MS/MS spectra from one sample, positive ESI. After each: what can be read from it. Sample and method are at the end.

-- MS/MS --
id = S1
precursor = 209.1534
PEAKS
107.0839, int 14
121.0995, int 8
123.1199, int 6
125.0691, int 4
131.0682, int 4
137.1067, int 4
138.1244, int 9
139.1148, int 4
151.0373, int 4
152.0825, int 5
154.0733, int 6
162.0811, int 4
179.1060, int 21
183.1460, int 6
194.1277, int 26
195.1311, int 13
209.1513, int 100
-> Tentative composition C13H21O2+. A better scan would help confirm this. Elutes at 478 s.

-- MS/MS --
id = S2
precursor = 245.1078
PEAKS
96.0800, int 4
103.0542, int 6 <C8H7+ loss of C9H6N2>
110.0702, int 3
121.0991, int 6
130.0664, int 34
135.1162, int 4
150.1326, int 4
151.1454, int 6
158.0613, int 4
160.1109, int 3
167.0551, int 4
198.0912, int 5
198.9281, int 5
202.1146, int 5
217.0886, int 46 <C16H11N+•>
218.0944, int 100 <C16H12N+ loss of HCN>
219.0971, int 8
227.2605, int 4
228.0716, int 4
243.0935, int 20
243.1506, int 6
245.1066, int 100 <precursor>
-> Likely formula C17H12N2 ([M+H]+, ion C17H13N2+). A better scan would help confirm this. Elutes at 467 s.

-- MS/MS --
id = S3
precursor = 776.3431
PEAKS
136.0764, int 23
137.0774, int 4
159.0749, int 12 <C6H11N2O3+>
197.1294, int 10
203.1009, int 100 <C8H15N2O4+>
204.1049, int 13
205.1059, int 5
225.1217, int 19 <C11H17N2O3+>
229.1541, int 16 <C11H21N2O3+>
230.1125, int 5
244.1271, int 7 <C10H18N3O4+>
261.1214, int 6 <C14H17N2O3+>
322.1364, int 4
340.1470, int 13
366.1620, int 14
383.1913, int 23
384.1919, int 5
411.1868, int 86
412.1898, int 24
488.2794, int 4
546.2547, int 7
574.2489, int 9
-> Likely formula C35H49N7O13 ([M+H]+, ion C35H50N7O13+). Elutes at 459 s.

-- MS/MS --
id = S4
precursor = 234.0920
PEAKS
109.0850, int 5
128.0476, int 9
147.1243, int 6
164.0956, int 6
168.0672, int 6
178.1078, int 9
193.1316, int 8
206.0949, int 100 <C15H12N+ loss of CO>
207.0983, int 20
234.0916, int 87 <precursor>
-> Tentative composition C16H12NO+. This spectrum alone may not be enough to confirm it. Elutes at 503 s.

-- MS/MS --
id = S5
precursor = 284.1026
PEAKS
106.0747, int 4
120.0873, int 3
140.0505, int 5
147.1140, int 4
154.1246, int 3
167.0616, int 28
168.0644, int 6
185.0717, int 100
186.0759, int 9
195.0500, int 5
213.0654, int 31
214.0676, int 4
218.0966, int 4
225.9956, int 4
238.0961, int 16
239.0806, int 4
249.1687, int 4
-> Composition C15H14N3O3+; not identified further. A better scan would help confirm this. Elutes at 490 s.

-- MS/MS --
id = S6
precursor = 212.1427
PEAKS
107.0842, int 8 <C8H11+ loss of C7H7N>
109.0662, int 3
113.0396, int 6
114.0897, int 4
118.0697, int 3
120.0795, int 100 <C8H10N+ loss of C7H8>
121.0885, int 5
134.0958, int 6 <C9H12N+ loss of C6H6>
135.1038, int 10 <C9H13N+•>
140.1408, int 6
153.0668, int 3
155.1539, int 4
168.1002, int 12
169.0908, int 14
170.0943, int 30
171.0992, int 9
182.0983, int 5
184.1495, int 4
185.0704, int 5
212.1438, int 85 <precursor>
-> [M+H]+ of C15H17N; best candidate, uncertain: N-phenyl-4-propan-2-ylaniline, CC(C)c1ccc(Nc2ccccc2)cc1. Class: Benzene and substituted derivatives. A better scan would help confirm this. Elutes at 527 s.
Ranked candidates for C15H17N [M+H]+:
- N-phenyl-4-propan-2-ylaniline, CC(C)c1ccc(Nc2ccccc2)cc1, p=51%
- other, p=49%

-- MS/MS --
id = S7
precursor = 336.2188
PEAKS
107.0499, int 6
119.0497, int 7 <C8H7O+>
123.0416, int 27
124.0492, int 6
125.1084, int 6
130.0609, int 6
136.0747, int 100 <C8H10NO+>
147.0392, int 9
159.0903, int 8
165.0549, int 51 <C9H9O3+ loss of C10H21NO>
166.0798, int 6
181.0693, int 6
182.0815, int 26 <C9H12NO3+ loss of C10H18O>
183.0805, int 8 <C13H11O+ loss of C6H19NO3>
189.0666, int 7
193.1007, int 6
215.1654, int 5
223.0064, int 5
224.0943, int 5
261.1195, int 5
289.1389, int 5
-> Tentatively C10:0 N-Acyl Tyrosine, CCCCCCCCCC(=O)NC(Cc1ccc(O)cc1)C(=O)O or a related isomer (C19H29NO4, [M+H]+). A better scan would help confirm this. Elutes at 492 s.
Ranked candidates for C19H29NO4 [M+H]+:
- C10:0 N-Acyl Tyrosine, CCCCCCCCCC(=O)NC(Cc1ccc(O)cc1)C(=O)O, p=27%
- other, p=73%

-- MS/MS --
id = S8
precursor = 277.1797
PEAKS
109.0679, int 6
119.0482, int 5 <C8H7O+ loss of C9H18O2>
120.0568, int 5
130.0655, int 6
146.0588, int 5
147.0434, int 100 <C9H7O2+ loss of C8H18O>
148.0527, int 7
156.0791, int 14
159.0900, int 10
161.0813, int 5
166.0594, int 9
168.0805, int 5
183.0905, int 6
184.0751, int 20
185.0771, int 7
202.0845, int 14
203.0845, int 6
203.1056, int 24 <C13H15O2+ loss of C4H10O>
211.0888, int 5
251.0811, int 31
260.1299, int 5
275.2766, int 5
-> Likely formula C17H24O3 ([M+H]+, ion C17H25O3+). Elutes at 488 s.
Ranked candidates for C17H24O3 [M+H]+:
- butyl 2-(1-butoxyethenyl)benzoate, C=C(OCCCC)c1ccccc1C(=O)OCCCC, p=14%
- other, p=86%

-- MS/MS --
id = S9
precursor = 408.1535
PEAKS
136.0724, int 3
137.0656, int 3
140.0465, int 3
144.0814, int 3
159.0376, int 3
167.0716, int 4
169.1002, int 5 <C13H13+>
170.0590, int 100 <C11H8NO+>
171.0110, int 9
171.0608, int 10
197.1100, int 3
215.0801, int 14 <C12H11N2O2+ loss of C10H11NO3>
239.2178, int 3
260.0891, int 3
270.1070, int 3
279.1331, int 3
299.1182, int 8 <C20H15N2O+ loss of C2H7NO4>
300.1181, int 14
332.1805, int 3
362.0979, int 3
379.2617, int 3
383.1978, int 3
-> Likely formula C22H21N3O5 ([M+H]+, ion C22H22N3O5+). A better scan would help confirm this. Elutes at 501 s.

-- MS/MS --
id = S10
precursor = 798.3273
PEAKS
229.1511, int 8 <C9H22N2NaO3+>
245.1139, int 6
326.2041, int 5
341.2835, int 5 <C24H37O+>
344.1815, int 4
360.1853, int 4
362.1271, int 4
372.1556, int 4
388.1457, int 4
411.1829, int 4
441.1787, int 5
459.1847, int 37
460.1815, int 7
466.2969, int 6
488.2763, int 4
528.2032, int 7
556.1887, int 7
557.1877, int 7
574.2124, int 25
575.2287, int 4
711.3037, int 10
798.3298, int 100 <precursor>
-> Likely formula C35H49N7O13 ([M+Na]+, ion C35H49N7NaO13+). Class: Polypeptides. This ion alone may not settle the call. Elutes at 461 s.

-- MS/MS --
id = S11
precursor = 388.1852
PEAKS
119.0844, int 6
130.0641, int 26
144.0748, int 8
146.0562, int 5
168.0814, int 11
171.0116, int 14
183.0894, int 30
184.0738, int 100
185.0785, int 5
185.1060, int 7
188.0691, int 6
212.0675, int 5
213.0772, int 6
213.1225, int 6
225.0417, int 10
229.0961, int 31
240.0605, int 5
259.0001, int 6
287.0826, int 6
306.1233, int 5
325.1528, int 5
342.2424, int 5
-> Small ions: 130.0641 C9H8N+, 119.0844 C9H11+. Possible markers: 130.0641 (indole methylene). Elutes at 508 s.

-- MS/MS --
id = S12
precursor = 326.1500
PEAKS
111.0851, int 3
140.0452, int 3
151.0875, int 5
167.0583, int 23
169.0765, int 5
185.0414, int 5
185.0695, int 100 <C11H9N2O+ loss of C7H11NO2>
186.0740, int 13
187.0773, int 6
193.0564, int 2
194.0692, int 3
195.0558, int 2
213.0646, int 29 <C12H9N2O2+ loss of C6H11NO>
214.0700, int 4
222.1999, int 3
224.0939, int 2
244.1269, int 3
262.1320, int 6 <C17H16N3+ loss of CH2O2 + H2O>
266.1313, int 3
280.1429, int 46 <C17H18N3O+ loss of CH2O2>
281.1523, int 12 <C17H19N3O+•>
307.1182, int 3
-> Tentatively CC(C)CC(NC(=O)c1cc2c(cn1)[nH]c1ccccc12)C(=O)O or a related isomer (C18H19N3O3, [M+H]+). Elutes at 531 s.
Ranked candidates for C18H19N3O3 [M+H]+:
- CC(C)CC(NC(=O)c1cc2c(cn1)[nH]c1ccccc12)C(=O)O, p=50%
- CCC(C)C(NC(=O)c1cc2c(cn1)[nH]c1ccccc12)C(=O)O, p=7%
- other, p=43%

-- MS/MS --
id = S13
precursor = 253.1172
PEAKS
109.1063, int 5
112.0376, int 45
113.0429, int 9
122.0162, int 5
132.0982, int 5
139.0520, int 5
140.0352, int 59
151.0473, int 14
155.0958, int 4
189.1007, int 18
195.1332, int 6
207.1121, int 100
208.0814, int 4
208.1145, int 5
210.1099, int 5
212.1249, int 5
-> Losses from the precursor: CH2O2 to 207.1121, CH2O2 + H2O to 189.1007. Elutes at 474 s.

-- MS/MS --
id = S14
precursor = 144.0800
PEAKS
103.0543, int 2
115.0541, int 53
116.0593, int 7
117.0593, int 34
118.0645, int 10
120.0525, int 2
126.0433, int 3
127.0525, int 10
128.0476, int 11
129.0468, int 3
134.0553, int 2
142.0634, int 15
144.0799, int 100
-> Composition C10H10N+; not identified further. Elutes at 474 s.

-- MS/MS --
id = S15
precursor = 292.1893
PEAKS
103.0554, int 7
112.1161, int 3
120.0800, int 100 <C8H10N+ loss of C9H16O3>
121.0843, int 13
125.1004, int 3
130.0635, int 7 <C9H8N+ loss of C8H18O3>
131.0504, int 5
132.0415, int 8
133.1017, int 4
134.0977, int 4
149.0623, int 8
158.0572, int 27
158.1050, int 4
159.0607, int 4
166.0844, int 12 <C9H12NO2+ loss of C8H14O>
167.0913, int 9
175.0773, int 3
184.0769, int 3
201.0996, int 19
247.1053, int 18
247.1441, int 6
-> Likely formula C17H25NO3 ([M+H]+, ion C17H26NO3+). Class: Carboxylic acids and derivatives. A better scan would help confirm this. Elutes at 509 s.
Ranked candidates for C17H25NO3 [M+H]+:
- Phe-C8:0, CCCCCCCC(=O)NC(Cc1ccccc1)C(=O)O, p=10%
- other, p=90%

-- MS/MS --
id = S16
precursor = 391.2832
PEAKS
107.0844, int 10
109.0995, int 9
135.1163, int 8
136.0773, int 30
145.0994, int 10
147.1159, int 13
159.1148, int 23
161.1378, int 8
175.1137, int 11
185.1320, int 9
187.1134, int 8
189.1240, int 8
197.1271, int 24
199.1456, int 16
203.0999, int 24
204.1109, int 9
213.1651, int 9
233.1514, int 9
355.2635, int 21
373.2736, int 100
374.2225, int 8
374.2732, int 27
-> Composition C24H39O4+; not identified further. Much of the strong signal is not assigned to this ion. Elutes at 462 s.

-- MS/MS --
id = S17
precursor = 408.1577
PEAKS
120.0407, int 3
120.0820, int 3
136.0713, int 4 <C3H10N3O3+>
144.0779, int 5
169.0743, int 9 <C11H9N2+>
170.0593, int 100 <C11H8NO+>
171.0625, int 13
172.0643, int 3
181.1145, int 3
184.0910, int 3
185.0722, int 4
215.0799, int 13 <C12H11N2O2+ loss of C10H11NO3>
223.0643, int 4
256.1033, int 4
257.1073, int 13 <C18H13N2+ loss of C4H9NO5>
261.0950, int 5
269.1120, int 4 <C12H17N2O5+ loss of C10H5N>
285.1000, int 4
299.1160, int 14 <C20H15N2O+ loss of C2H7NO4>
300.1199, int 17 <C17H18NO4+ loss of C5H4N2O>
301.1241, int 4
376.1381, int 7
-> Tentative composition C22H22N3O5+. A better scan would help confirm this. Elutes at 503 s.

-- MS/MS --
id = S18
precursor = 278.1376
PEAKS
96.0525, int 4
99.0492, int 4
103.0563, int 8
104.0885, int 4
120.0583, int 6
120.0793, int 92 <C8H10N+ loss of C7H10O4>
121.0824, int 24
140.0663, int 3
149.0237, int 100 <C8H5O3+ loss of C7H15NO>
150.0264, int 13
164.0353, int 3
166.0872, int 9
192.1405, int 4
200.0819, int 3
203.1127, int 3
236.1345, int 3
249.1215, int 3
252.0975, int 3
-> Likely formula C15H19NO4 ([M+H]+, ion C15H20NO4+). A better scan would help confirm this. Elutes at 521 s.

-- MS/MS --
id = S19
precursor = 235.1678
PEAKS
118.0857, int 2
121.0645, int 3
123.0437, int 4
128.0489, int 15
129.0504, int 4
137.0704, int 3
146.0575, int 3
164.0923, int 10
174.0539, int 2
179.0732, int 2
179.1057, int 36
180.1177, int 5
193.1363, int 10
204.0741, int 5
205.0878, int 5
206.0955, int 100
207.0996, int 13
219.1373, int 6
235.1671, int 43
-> Tentative composition C15H23O2+. Elutes at 506 s.

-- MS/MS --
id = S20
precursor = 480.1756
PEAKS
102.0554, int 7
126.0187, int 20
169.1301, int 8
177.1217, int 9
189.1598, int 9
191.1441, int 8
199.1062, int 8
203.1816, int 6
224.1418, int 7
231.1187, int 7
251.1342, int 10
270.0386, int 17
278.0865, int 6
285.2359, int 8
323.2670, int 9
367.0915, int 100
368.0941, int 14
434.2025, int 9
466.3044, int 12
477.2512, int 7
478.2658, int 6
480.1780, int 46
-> Small ions: 126.0187 C5H4NO3+, 102.0554 C4H8NO2+. Elutes at 488 s.

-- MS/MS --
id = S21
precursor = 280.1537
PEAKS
95.0481, int 3
103.0555, int 11
109.0999, int 4
111.0837, int 4
120.0804, int 100 <C8H10N+ loss of C7H12O4>
121.0844, int 7
122.0888, int 5
131.0500, int 4
133.0092, int 3
134.0299, int 3
144.0425, int 4
166.0890, int 5
180.0314, int 3
186.0269, int 3
195.0908, int 3
201.0494, int 3
205.1326, int 3
219.0615, int 3
227.0976, int 3
235.1179, int 12 <C13H17NO3+•>
236.1291, int 5
240.2650, int 3
-> Tentative composition C15H22NO4+. A better scan would help confirm this. Elutes at 467 s.

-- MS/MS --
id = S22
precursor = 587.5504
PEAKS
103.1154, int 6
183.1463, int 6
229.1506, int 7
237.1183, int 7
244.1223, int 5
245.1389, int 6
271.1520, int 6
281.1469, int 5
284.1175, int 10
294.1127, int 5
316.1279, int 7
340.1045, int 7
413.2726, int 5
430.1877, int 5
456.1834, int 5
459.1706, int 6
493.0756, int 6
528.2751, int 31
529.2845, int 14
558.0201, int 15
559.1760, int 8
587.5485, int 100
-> Composition C36H72N2NaO2+; not identified further. This ion alone may not settle the call. Elutes at 533 s.

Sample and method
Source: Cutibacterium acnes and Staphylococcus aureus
Acquired on: maXis
Study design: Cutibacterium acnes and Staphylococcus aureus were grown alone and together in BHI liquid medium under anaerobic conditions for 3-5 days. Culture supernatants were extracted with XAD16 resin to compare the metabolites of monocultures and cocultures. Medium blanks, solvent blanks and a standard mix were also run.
Setting: anaerobic culture
Method: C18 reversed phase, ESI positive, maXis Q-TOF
Material: culture supernatant XAD16 extract
Medium: BHI liquid medium
Strain: KPA171202 and JE2
Treatment: coculture
Project: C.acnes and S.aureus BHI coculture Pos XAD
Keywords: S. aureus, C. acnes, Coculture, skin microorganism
